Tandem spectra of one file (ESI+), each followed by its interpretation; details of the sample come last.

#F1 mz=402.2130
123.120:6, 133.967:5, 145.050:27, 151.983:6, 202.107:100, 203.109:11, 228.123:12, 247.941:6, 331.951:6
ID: Ion formula C19H32NO8+; adduct and structure open. A better scan would help confirm this. RT 135 s.

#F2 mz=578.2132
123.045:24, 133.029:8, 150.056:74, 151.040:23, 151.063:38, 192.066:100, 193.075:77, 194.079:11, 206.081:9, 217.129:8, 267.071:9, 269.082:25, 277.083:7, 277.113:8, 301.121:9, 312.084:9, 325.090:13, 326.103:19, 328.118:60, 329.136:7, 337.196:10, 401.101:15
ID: Assigned ions: 328.118 C18H18NO5+, 192.066 C10H10NO3+, 150.056 C8H8NO2+. Tentatively CC(=O)NCCc1ccc2c(c1)OC(c1ccc3c(c1)OC(NC(C)=O)C(c1ccc(O)c(O)c1)O3)C(NC(C)=O)O2 or a related isomer (C30H31N3O9, [M+H]+). RT 223 s.
Ranked candidates for C30H31N3O9 [M+H]+: CC(=O)NCCc1ccc2c(c1)OC(NC(C)=O)C(c1ccc3c(c1)OC(NC(C)=O)C(c1ccc(O)c(O)c1)O3)O2 (0.11); CC(=O)NCCc1ccc2c(c1)OC(c1ccc3c(c1)OC(NC(C)=O)C(c1ccc(O)c(O)c1)O3)C(NC(C)=O)O2 (0.11); CC(=O)NCCc1ccc2c(c1)OC(c1ccc3c(c1)OC(c1ccc(O)c(O)c1)C(NC(C)=O)O3)C(NC(C)=O)O2 (0.11); CC(=O)NCCc1ccc2c(c1)OC(NC(C)=O)C(c1ccc3c(c1)OC(c1ccc(O)c(O)c1)C(NC(C)=O)O3)O2 (0.10); something else (0.57)

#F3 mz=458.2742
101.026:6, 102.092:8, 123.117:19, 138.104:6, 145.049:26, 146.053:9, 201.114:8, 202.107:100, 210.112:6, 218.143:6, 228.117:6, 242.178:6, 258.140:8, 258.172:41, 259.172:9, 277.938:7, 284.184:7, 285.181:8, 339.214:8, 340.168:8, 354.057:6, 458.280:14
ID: Small ions: 123.117 C9H15+, 102.092 C5H12NO+. RT 234 s.

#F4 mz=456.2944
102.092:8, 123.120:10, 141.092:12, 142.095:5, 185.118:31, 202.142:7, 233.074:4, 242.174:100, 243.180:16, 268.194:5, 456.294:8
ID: Small ions: 141.092 C8H13O2+, 102.092 C5H12NO+. RT 248 s.

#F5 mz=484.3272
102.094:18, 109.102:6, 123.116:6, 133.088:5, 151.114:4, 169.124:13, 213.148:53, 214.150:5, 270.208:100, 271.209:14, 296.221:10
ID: Small ions: 169.124 C10H17O2+, 123.116 C9H15+, 109.102 C8H13+. RT 287 s.

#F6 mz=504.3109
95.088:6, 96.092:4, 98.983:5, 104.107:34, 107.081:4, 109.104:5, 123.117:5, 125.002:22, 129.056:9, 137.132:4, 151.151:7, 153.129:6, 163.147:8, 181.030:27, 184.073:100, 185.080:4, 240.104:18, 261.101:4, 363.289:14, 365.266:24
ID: Best ion formula, uncertain: C25H47NO7P+. A better scan would help confirm this. RT 358 s.

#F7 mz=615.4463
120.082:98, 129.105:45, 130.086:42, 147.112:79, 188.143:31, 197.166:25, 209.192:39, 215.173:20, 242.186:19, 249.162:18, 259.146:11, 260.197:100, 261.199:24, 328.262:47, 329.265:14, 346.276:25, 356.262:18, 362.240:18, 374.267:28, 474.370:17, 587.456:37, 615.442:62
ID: Neutral losses: CO to 587.456. Small ions: 120.082 C8H10N+. Commonly read as 120.082 (phenylalanine immonium), though other structures fit. RT 371 s.

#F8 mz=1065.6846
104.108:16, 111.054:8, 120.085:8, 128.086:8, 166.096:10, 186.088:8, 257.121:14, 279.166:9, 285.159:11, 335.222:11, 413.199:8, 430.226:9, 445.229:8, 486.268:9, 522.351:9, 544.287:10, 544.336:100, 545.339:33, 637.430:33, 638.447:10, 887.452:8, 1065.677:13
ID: Ion formula C52H104N2NaO14P2+; adduct and structure open. Another ion of the same compound would help confirm this. Some main peaks are unassigned, so the spectrum may be mixed. RT 371 s.

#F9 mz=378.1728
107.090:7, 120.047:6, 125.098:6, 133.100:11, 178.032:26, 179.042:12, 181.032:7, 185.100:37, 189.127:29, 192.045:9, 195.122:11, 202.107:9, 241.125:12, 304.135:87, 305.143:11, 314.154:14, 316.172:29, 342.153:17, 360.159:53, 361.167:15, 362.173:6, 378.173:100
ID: Neutral losses: 2 H2O to 342.153. RT 372 s.

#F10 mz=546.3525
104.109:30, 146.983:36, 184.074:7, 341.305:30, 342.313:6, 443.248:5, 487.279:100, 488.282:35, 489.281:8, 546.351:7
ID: Tentatively the lipid LPC 18:0 (C26H54NO7P, [M+Na]+). RT 394 s.

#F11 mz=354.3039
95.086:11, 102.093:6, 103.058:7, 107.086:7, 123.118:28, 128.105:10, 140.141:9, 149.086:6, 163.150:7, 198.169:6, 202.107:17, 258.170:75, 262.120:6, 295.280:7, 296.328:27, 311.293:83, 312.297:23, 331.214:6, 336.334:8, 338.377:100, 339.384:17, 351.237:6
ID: Small ions: 123.118 C9H15+, 107.086 C8H11+, 95.086 C7H11+. RT 429 s.

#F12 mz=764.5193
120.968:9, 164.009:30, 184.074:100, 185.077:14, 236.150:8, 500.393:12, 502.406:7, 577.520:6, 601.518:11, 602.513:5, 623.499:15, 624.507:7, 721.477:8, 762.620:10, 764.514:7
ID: Peaks explained: 721.477 C39H71NaO8P+, 502.406 C28H57NO4P+, 236.150 C10H22NO5+, 164.009 C2H8NNaO4P+. Best ion formula, uncertain: C41H76NNaO8P+. Class: Glycerophospholipids. RT 490 s.

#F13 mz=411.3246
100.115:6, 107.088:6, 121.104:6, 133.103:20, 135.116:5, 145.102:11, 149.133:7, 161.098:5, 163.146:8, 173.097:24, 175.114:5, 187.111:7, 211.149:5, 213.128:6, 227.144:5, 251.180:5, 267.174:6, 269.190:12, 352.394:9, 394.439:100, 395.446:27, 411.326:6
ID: Small ions: 149.133 C11H17+, 145.102 C11H13+. RT 525 s.

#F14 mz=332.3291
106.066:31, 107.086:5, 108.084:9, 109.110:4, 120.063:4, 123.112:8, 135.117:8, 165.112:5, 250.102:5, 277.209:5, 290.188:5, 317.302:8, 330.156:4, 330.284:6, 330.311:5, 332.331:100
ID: Best ion formula, uncertain: C23H42N+. A better scan would help confirm this. RT 557 s.

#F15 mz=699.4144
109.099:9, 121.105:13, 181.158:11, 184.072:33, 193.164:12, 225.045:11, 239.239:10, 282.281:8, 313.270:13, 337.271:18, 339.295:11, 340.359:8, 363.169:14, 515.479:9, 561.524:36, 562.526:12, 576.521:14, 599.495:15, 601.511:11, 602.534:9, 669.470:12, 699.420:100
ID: Not annotated. RT 561 s.

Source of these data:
Sample origin: Trachymyrmex septentrionalis
Mass spectrometer: maXis
This injection: extract: dichloromethane:methanol 2:1; method: C18 reversed phase, ESI positive, maXis Q-TOF; material: ants
Data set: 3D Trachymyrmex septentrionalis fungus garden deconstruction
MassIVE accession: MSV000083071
